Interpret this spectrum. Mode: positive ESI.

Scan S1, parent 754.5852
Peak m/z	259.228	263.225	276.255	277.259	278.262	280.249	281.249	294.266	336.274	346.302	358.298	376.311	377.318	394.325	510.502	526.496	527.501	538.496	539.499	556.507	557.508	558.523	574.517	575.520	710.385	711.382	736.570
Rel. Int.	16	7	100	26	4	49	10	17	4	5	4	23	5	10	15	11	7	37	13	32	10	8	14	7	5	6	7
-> Ion formula probably C43H80NO9+. This spectrum alone may not be enough to confirm it. Elutes at 7.4 min.

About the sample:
Study organism: Skin microbe isolates
MS platform: impact HD
Sample: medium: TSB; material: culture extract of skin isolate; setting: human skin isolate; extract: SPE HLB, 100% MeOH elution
Project: Human Skin Microbiome Isolates
